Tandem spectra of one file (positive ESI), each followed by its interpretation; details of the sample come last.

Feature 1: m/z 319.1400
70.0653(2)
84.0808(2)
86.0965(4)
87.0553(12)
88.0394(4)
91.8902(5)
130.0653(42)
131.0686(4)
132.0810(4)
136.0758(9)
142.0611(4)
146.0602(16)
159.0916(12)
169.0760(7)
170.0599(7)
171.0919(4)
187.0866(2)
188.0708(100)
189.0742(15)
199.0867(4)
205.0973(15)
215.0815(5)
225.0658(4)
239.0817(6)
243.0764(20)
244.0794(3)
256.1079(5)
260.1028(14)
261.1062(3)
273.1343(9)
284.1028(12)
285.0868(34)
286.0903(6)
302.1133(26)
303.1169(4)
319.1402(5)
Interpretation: [M+H]+ of C15H18N4O4; probably Asn-Trp, NC(=O)CC(N)C(=O)NC(Cc1c[nH]c2ccccc12)C(=O)O or a near isomer. Likely class: Carboxylic acids and derivatives. Confidence 0.72. tR 1.9 min.
Peak assignments: 86.0965 C5H12N+ | 87.0553 C3H7N2O+ | 88.0394 C3H6NO2+ | 130.0653 C9H8N+ (loss of C6H11N3O4) | 136.0758 C8H10NO+ (loss of C7H9N3O3) | 146.0602 C9H8NO+ (loss of C6H11N3O3) | 159.0916 C10H11N2+ (loss of C5H8N2O4) | 169.0760 C11H9N2+ (loss of C4H10N2O4) | 170.0599 C11H8NO+ (loss of C4H11N3O3) | 171.0919 C11H11N2+ (loss of C4H8N2O4) | 188.0708 C11H10NO2+ (loss of C4H9N3O2) | 199.0867 C12H11N2O+ (loss of C3H8N2O3) | 205.0973 C11H13N2O2+ (loss of C4H6N2O2) | 215.0815 C12H11N2O2+ (loss of C3H8N2O2) | 239.0817 C14H11N2O2+ (loss of CH8N2O2) | 243.0764 C13H11N2O3+ (loss of C2H8N2O) | 256.1079 C14H14N3O2+ (loss of CH5NO2) | 260.1028 C13H14N3O3+ (loss of C2H5NO) | 273.1343 C14H17N4O2+ (loss of CH2O2) | 284.1028 C15H14N3O3+ (loss of H2O + NH3) | 302.1133 C15H16N3O4+ (loss of NH3) | 319.1402 C15H19N4O4+ precursor
Candidates for C15H18N4O4 [M+H]+, with the chance of each: 72% Asn-Trp, NC(=O)CC(N)C(=O)NC(Cc1c[nH]c2ccccc12)C(=O)O | 28% other

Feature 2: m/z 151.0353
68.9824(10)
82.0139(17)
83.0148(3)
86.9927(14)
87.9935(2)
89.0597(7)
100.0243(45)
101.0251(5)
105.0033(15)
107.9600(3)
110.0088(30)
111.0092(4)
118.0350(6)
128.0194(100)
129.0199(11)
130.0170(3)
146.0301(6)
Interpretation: Reads as magnesium adduct ion (MgC5H7N2O2+). Confidence 0.79. tR 2.1 min.

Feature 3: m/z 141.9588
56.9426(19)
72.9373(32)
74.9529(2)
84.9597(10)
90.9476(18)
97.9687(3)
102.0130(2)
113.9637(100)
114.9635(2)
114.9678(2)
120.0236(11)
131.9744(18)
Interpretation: Likely inorganic or metal-containing ion. Confidence 0.80. tR 2.0 min.

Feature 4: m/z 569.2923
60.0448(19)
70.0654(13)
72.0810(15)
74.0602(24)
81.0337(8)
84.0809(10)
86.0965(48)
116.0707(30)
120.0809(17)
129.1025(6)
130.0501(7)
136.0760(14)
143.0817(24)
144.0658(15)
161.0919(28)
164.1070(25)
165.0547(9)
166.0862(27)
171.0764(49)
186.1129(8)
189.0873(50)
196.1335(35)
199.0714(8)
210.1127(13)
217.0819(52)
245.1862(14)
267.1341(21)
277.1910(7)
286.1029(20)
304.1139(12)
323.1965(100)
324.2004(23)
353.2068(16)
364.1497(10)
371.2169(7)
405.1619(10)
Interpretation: Ion formula probably C25H41N6O9+. Another ion of the same compound would help confirm this. Confidence 0.55. tR 2.1 min.
Peak assignments: 60.0448 C2H6NO+ | 70.0654 C4H8N+ | 72.0810 C4H10N+ | 74.0602 C3H8NO+ | 81.0337 C5H5O+ | 84.0809 C5H10N+ | 86.0965 C5H12N+ | 116.0707 C5H10NO2+ | 120.0809 C8H10N+ | 129.1025 C6H13N2O+ | 130.0501 C5H8NO3+ | 136.0760 C8H10NO+ | 143.0817 C6H11N2O2+ | 144.0658 C6H10NO3+ | 161.0919 C6H13N2O3+ | 164.1070 C10H14NO+ | 165.0547 C9H9O3+ | 166.0862 C9H12NO2+ | 171.0764 C7H11N2O3+ | 186.1129 C9H16NO3+ | 189.0873 C7H13N2O4+ | 196.1335 C11H18NO2+ | 199.0714 C8H11N2O4+ | 210.1127 C11H16NO3+ | 217.0819 C8H13N2O5+ | 245.1862 C12H25N2O3+ | 267.1341 C13H19N2O4+ | 277.1910 C16H25N2O2+ | 286.1029 C11H16N3O6+ | 304.1139 C11H18N3O7+ | 323.1965 C17H27N2O4+ | 353.2068 C18H29N2O5+ | 364.1497 C17H22N3O6+ | 371.2169 C18H31N2O6+ (loss of C7H10N4O3) | 405.1619 C15H25N4O9+ (loss of C10H16N2)

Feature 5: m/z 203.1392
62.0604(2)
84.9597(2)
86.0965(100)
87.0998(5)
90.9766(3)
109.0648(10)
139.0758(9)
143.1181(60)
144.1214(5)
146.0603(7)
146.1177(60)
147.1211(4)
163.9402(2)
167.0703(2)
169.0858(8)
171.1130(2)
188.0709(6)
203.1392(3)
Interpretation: Tentatively methyl (2S)-2-[(2-aminoacetyl)amino]-4-methylpentanoate, COC(=O)C(CC(C)C)NC(=O)CN or a related isomer (C9H18N2O3, [M+H]+). Confidence 0.64. tR 2.0 min.
Peak assignments: 86.0965 C5H12N+ (loss of C4H7NO3) | 109.0648 C7H9O+ (loss of C2H10N2O2) | 139.0758 C8H11O2+ (loss of CH8N2O) | 143.1181 C7H15N2O+ (loss of C2H4O2) | 146.1177 C7H16NO2+ (loss of C2H3NO) | 203.1392 C9H19N2O3+ precursor
Candidates for C9H18N2O3 [M+H]+, with the chance of each: 64% methyl (2S)-2-[(2-aminoacetyl)amino]-4-methylpentanoate, COC(=O)C(CC(C)C)NC(=O)CN | 3% methyl (2S,3S)-2-[(2-aminoacetyl)amino]-3-methylpentanoate, CCC(C)C(NC(=O)CN)C(=O)OC | 33% other

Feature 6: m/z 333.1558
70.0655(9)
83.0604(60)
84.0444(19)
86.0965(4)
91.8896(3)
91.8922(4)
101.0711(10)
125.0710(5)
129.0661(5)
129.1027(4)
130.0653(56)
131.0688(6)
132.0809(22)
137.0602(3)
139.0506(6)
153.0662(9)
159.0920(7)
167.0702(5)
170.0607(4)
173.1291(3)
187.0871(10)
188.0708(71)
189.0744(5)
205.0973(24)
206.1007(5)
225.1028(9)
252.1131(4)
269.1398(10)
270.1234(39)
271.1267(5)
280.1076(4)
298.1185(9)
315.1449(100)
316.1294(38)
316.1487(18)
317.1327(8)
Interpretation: Tentatively Glutaminyl-tryptophan, NC(=O)CCC(N)C(=O)NC(Cc1c[nH]c2ccccc12)C(=O)O or a related isomer (C16H20N4O4, [M+H]+). Likely class: Carboxylic acids and derivatives. Confidence 0.64. tR 2.0 min.
Peak assignments: 70.0655 C4H8N+ | 83.0604 C4H7N2+ | 84.0444 C4H6NO+ | 101.0711 C4H9N2O+ | 125.0710 C6H9N2O+ | 129.0661 C5H9N2O2+ | 129.1027 C6H13N2O+ | 130.0653 C9H8N+ | 132.0809 C9H10N+ | 139.0506 C6H7N2O2+ (loss of C10H14N2O2) | 153.0662 C7H9N2O2+ (loss of C9H12N2O2) | 159.0920 C10H11N2+ (loss of C6H10N2O4) | 167.0702 C9H11O3+ (loss of C7H10N4O) | 170.0607 C11H8NO+ (loss of C5H13N3O3) | 187.0871 C11H11N2O+ (loss of C5H10N2O3) | 188.0708 C11H10NO2+ (loss of C5H11N3O2) | 205.0973 C11H13N2O2+ (loss of C5H8N2O2) | 225.1028 C14H13N2O+ (loss of C2H8N2O3) | 269.1398 C15H17N4O+ (loss of CH2O2 + H2O) | 270.1234 C15H16N3O2+ (loss of CH5NO2) | 298.1185 C16H16N3O3+ (loss of H2O + NH3) | 315.1449 C16H19N4O3+ (loss of H2O) | 316.1294 C16H18N3O4+ (loss of NH3)
Candidates for C16H20N4O4 [M+H]+, with the chance of each: 64% Glutaminyl-tryptophan, NC(=O)CCC(N)C(=O)NC(Cc1c[nH]c2ccccc12)C(=O)O | 4% NC(=O)C(N)CCC(=O)NC(Cc1c[nH]c2ccccc12)C(=O)O | 32% other

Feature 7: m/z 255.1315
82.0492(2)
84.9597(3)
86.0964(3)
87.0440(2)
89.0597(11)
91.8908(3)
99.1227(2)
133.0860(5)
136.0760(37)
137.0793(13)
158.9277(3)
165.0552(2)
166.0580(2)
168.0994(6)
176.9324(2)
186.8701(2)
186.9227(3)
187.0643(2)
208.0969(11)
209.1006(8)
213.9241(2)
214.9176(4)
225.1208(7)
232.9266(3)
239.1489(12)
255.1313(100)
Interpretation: C10H20N2NaO4+; most likely C10H20N2O4 as [M+Na]+. No structure assigned. Likely class: Carboxylic acids and derivatives. Confidence 0.85. tR 1.9 min.
Peak assignments: 86.0964 C5H12N+ (loss of C5H8NNaO4) | 87.0440 C4H7O2+ (loss of C6H13N2NaO2) | 89.0597 C4H9O2+ (loss of C6H11N2NaO2) | 133.0860 C6H13O3+ (loss of C4H7N2NaO) | 136.0760 C8H10NO+ (loss of C2H10NNaO3) | 168.0994 C7H15NNaO2+ (loss of C3H5NO2) | 225.1208 C9H18N2NaO3+ (loss of CH2O) | 255.1313 C10H20N2NaO4+ precursor

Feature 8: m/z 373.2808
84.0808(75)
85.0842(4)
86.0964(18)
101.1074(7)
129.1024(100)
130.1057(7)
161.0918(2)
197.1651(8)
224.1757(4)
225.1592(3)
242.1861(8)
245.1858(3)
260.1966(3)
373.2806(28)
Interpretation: Tentatively Leu-Lys-Leu, CC(C)CC(N)C(=O)NC(CCCCN)C(=O)NC(CC(C)C)C(=O)O or a related isomer (C18H36N4O4, [M+H]+). Confidence 0.52. tR 2.0 min.
Peak assignments: 84.0808 C5H10N+ | 86.0964 C5H12N+ | 101.1074 C5H13N2+ | 129.1024 C6H13N2O+ | 197.1651 C11H21N2O+ (loss of C7H16N2O3) | 224.1757 C12H22N3O+ (loss of C6H15NO3) | 242.1861 C12H24N3O2+ (loss of C6H13NO2) | 373.2806 C18H37N4O4+ precursor

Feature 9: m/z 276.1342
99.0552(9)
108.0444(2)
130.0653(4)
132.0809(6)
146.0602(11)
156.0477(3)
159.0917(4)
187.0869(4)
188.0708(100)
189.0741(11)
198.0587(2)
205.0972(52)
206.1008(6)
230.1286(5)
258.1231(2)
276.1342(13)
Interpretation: [M+H]+ of C14H17N3O3; probably Alanyl-tryptophan, CC(N)C(=O)NC(Cc1c[nH]c2ccccc12)C(=O)O or a near isomer. Likely class: Carboxylic acids and derivatives. Confidence 0.74. tR 2.0 min.
Peak assignments: 99.0552 C4H7N2O+ (loss of C10H11NO2) | 130.0653 C9H8N+ (loss of C5H10N2O3) | 132.0809 C9H10N+ (loss of C5H8N2O3) | 146.0602 C9H8NO+ (loss of C5H10N2O2) | 159.0917 C10H11N2+ (loss of C4H7NO3) | 187.0869 C11H11N2O+ (loss of C3H7NO2) | 188.0708 C11H10NO2+ (loss of C3H8N2O) | 205.0972 C11H13N2O2+ (loss of C3H5NO) | 230.1286 C13H16N3O+ (loss of CH2O2) | 276.1342 C14H18N3O3+ precursor
Candidates for C14H17N3O3 [M+H]+, with the chance of each: 74% Alanyl-tryptophan, CC(N)C(=O)NC(Cc1c[nH]c2ccccc12)C(=O)O | 26% other

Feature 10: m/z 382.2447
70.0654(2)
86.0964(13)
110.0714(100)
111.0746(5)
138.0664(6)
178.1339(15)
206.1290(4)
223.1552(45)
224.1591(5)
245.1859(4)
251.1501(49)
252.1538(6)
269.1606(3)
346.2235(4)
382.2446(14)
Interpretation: Tentatively CCC(C)C(NC(=O)C(NC(=O)C(N)Cc1cnc[nH]1)C(C)CC)C(=O)O or a related isomer (C18H31N5O4, [M+H]+). Likely class: Polypeptides. Confidence 0.52. tR 2.1 min.
Peak assignments: 86.0964 C5H12N+ | 110.0714 C5H8N3+ | 138.0664 C6H8N3O+ | 178.1339 C10H16N3+ | 206.1290 C11H16N3O+ (loss of C7H16N2O3) | 223.1552 C11H19N4O+ (loss of C7H13NO3) | 251.1501 C12H19N4O2+ (loss of C6H13NO2) | 382.2446 C18H32N5O4+ precursor
Candidates for C18H31N5O4 [M+H]+, with the chance of each: 16% CC(C)CC(NC(=O)C(CC(C)C)NC(=O)C(N)Cc1cnc[nH]1)C(=O)O | 8% CCC(C)C(NC(=O)C(CC(C)C)NC(=O)C(N)Cc1cnc[nH]1)C(=O)O | 8% CCC(C)C(NC(=O)C(NC(=O)C(N)Cc1cnc[nH]1)C(C)CC)C(=O)O | 6% CCC(C)C(NC(=O)C(N)Cc1cnc[nH]1)C(=O)NC(CC(C)C)C(=O)O | 62% other

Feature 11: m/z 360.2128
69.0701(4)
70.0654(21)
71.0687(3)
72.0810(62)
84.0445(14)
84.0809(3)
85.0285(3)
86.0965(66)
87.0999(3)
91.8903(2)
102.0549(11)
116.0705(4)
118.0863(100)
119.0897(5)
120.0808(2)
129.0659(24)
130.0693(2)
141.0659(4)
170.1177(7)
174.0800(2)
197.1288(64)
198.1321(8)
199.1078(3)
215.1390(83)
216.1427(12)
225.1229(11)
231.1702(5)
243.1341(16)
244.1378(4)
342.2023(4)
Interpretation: Tentatively Glu-Ile-Val, CCC(C)C(NC(=O)C(N)CCC(=O)O)C(=O)NC(C(=O)O)C(C)C or a related isomer (C16H29N3O6, [M+H]+). Likely class: Polypeptides. Confidence 0.51. tR 2.0 min.
Peak assignments: 69.0701 C5H9+ | 70.0654 C4H8N+ | 72.0810 C4H10N+ | 84.0445 C4H6NO+ | 86.0965 C5H12N+ | 102.0549 C4H8NO2+ | 118.0863 C5H12NO2+ | 129.0659 C5H9N2O2+ | 170.1177 C9H16NO2+ (loss of C7H14N2O4) | 197.1288 C10H17N2O2+ (loss of C6H13NO4) | 215.1390 C10H19N2O3+ (loss of C6H11NO3) | 225.1229 C11H17N2O3+ (loss of C5H13NO3) | 231.1702 C11H23N2O3+ (loss of C5H7NO3) | 243.1341 C11H19N2O4+ (loss of C5H11NO2) | 342.2023 C16H28N3O5+ (loss of H2O)
Candidates for C16H29N3O6 [M+H]+, with the chance of each: 34% Glu-Ile-Val, CCC(C)C(NC(=O)C(N)CCC(=O)O)C(=O)NC(C(=O)O)C(C)C | 9% Glu-Leu-Val, CC(C)CC(NC(=O)C(N)CCC(=O)O)C(=O)NC(C(=O)O)C(C)C | 57% other

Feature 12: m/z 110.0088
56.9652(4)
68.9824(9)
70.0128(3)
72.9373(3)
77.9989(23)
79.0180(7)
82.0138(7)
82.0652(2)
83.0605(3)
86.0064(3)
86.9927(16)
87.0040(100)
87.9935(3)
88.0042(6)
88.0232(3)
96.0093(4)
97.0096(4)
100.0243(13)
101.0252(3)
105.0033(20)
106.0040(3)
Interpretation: Reads as magnesium adduct ion (MgC3H4NO2+). Confidence 0.94. tR 2.0 min.

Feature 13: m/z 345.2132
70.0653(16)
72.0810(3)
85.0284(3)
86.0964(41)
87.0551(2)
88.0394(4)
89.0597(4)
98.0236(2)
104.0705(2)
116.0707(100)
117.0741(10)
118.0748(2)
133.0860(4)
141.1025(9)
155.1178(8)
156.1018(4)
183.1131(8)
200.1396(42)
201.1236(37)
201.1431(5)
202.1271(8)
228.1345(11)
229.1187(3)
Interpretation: C15H29N4O5+; most likely C15H28N4O5 as [M+H]+. No structure assigned. Confidence 0.85. tR 2.0 min.
Peak assignments: 70.0653 C4H8N+ | 86.0964 C5H12N+ | 116.0707 C5H10NO2+ | 133.0860 C6H13O3+ | 141.1025 C7H13N2O+ | 155.1178 C8H15N2O+ (loss of C7H14N2O4) | 183.1131 C9H15N2O2+ (loss of C6H14N2O3) | 200.1396 C9H18N3O2+ (loss of C6H11NO3) | 201.1236 C9H17N2O3+ (loss of C6H12N2O2) | 228.1345 C10H18N3O3+ (loss of C5H11NO2)

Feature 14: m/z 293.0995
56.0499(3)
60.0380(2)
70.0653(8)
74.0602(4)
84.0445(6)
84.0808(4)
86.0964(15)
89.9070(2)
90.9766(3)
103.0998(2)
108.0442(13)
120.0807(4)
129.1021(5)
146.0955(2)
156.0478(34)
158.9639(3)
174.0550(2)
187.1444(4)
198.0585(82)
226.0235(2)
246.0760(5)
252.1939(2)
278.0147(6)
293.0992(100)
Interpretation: Small ions: 129.1021 C6H13N2O+, 108.0442 C6H6NO+, 86.0964 C5H12N+, 84.0808 C5H10N+, 84.0445 C4H6NO+, 70.0653 C4H8N+. Often a marker: 86.0964 (leucine or isoleucine immonium); isomers are possible. tR 2.0 min.

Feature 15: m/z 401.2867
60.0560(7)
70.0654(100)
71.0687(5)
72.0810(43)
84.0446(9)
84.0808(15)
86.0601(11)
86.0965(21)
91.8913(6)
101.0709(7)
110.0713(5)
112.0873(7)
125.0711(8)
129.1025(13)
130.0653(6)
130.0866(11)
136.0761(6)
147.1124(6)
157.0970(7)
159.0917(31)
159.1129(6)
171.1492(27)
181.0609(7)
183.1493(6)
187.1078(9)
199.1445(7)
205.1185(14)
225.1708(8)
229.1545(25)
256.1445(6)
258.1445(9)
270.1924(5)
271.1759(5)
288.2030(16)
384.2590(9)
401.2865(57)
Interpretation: [M+H]+ of C18H36N6O4; probably leucylleucylarginine, CC(C)CC(N)C(=O)NC(CC(C)C)C(=O)NC(CCCN=C(N)N)C(=O)O or a near isomer. Confidence 0.81. tR 2.1 min.
Peak assignments: 70.0654 C4H8N+ | 72.0810 C4H10N+ | 84.0446 C4H6NO+ | 84.0808 C5H10N+ | 86.0601 C4H8NO+ | 86.0965 C5H12N+ | 101.0709 C4H9N2O+ | 110.0713 C5H8N3+ | 112.0873 C5H10N3+ | 125.0711 C6H9N2O+ | 129.1025 C6H13N2O+ | 130.0653 C9H8N+ | 130.0866 C6H12NO2+ | 136.0761 C8H10NO+ | 147.1124 C6H15N2O2+ | 157.0970 C7H13N2O2+ | 159.0917 C10H11N2+ | 159.1129 C7H15N2O2+ | 171.1492 C9H19N2O+ | 181.0609 C8H9N2O3+ | 183.1493 C10H19N2O+ | 187.1078 C8H15N2O3+ | 199.1445 C10H19N2O2+ | 205.1185 C8H17N2O4+ (loss of C10H20N4) | 225.1708 C11H21N4O+ (loss of C7H16N2O3) | 229.1545 C11H21N2O3+ (loss of C7H16N4O) | 258.1445 C11H20N3O4+ (loss of C7H17N3) | 270.1924 C12H24N5O2+ (loss of C6H13NO2) | 271.1759 C12H23N4O3+ (loss of C6H14N2O) | 288.2030 C12H26N5O3+ (loss of C6H11NO) | 401.2865 C18H37N6O4+ precursor

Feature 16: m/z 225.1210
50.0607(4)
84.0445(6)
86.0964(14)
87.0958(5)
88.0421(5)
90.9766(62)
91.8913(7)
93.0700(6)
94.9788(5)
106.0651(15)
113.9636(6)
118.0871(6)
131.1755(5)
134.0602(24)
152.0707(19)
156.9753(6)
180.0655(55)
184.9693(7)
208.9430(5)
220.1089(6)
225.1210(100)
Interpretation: Composition C9H18N2NaO3+; not identified further. Another ion of the same compound would help confirm this. tR 2.0 min.

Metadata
Organism or sample type: Homo sapiens
Acquired on: Q Exactive
Preparation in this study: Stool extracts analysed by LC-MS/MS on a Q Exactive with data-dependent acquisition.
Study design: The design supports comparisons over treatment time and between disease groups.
Time: week 0
Clinical group: Crohn's disease
Material: feces
Project: Untargeted Metabolomics Samples UCSD
Keywords: untargeted metabolomics, LCMS
MassIVE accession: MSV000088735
